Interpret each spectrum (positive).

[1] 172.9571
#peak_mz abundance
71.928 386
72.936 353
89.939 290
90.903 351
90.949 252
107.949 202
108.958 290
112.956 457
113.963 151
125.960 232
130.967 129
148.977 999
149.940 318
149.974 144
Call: Reads as inorganic or metal-containing ion. Estimated probability 0.65. It comes off at 27.8 min.

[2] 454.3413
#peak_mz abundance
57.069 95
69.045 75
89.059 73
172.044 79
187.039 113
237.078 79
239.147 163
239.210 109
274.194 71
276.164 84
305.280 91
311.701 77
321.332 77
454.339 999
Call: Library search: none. No confident formula. Small ions: 89.059 C4H9O2+, 69.045 C3H5N2+, 57.069 C4H9+. Often a marker: 89.059 (polyethylene glycol unit); isomers are possible. It comes off at 26.6 min.

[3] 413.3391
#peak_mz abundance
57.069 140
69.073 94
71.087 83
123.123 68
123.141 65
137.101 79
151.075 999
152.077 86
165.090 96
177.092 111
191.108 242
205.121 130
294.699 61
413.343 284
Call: Tentative composition C28H45O2+. Class: Prenol lipids. Estimated probability 0.61. It comes off at 25.9 min.
Assigned peaks: m/z 413.343 precursor; m/z 205.121 C13H17O2+; m/z 165.090 C10H13O2+; m/z 151.075 C9H11O2+; m/z 57.069 C4H9+
Ranked candidates for C28H44O2 [M+H]+: CC(C)=CCCC(C)CCCC(C)=CCCC1(C)CCc2cc(O)c(C)c(C)c2O1 0.33; CC(=CCCC1(C)CCc2c(C)c(O)cc(C)c2O1)CCC=C(C)CCCC(C)C 0.11; none of these 0.56

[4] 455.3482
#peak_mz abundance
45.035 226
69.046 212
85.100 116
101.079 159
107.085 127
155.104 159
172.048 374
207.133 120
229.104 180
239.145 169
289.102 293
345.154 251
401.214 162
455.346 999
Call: The ion is C28H48NaO3+. This ion alone may not settle the call. It comes off at 26.6 min.

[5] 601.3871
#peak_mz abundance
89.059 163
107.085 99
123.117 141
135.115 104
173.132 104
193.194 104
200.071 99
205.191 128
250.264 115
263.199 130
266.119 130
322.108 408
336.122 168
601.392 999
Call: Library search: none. No confident formula. Small ions: 173.132 C13H17+, 123.117 C9H15+, 107.085 C8H11+, 89.059 C4H9O2+. Often a marker: 89.059 (polyethylene glycol unit); isomers are possible. It comes off at 26.9 min.

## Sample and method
Species: Nepenthes x ventrata
Instrument: Bruker Daltonics maXis series
Study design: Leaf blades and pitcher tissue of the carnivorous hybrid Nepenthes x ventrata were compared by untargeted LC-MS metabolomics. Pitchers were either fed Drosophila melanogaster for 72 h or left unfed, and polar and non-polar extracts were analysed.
Extract: polar (methanol buffer)
Method: concentrated injection, positive mode
Material: leaf blade
Treatment: untreated (no prey)
Time: 72 h
Dataset: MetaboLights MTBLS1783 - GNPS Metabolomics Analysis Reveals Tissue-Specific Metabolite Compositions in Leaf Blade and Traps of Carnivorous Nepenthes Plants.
Keywords: GNPS Metabolomics MetaboLights
MassIVE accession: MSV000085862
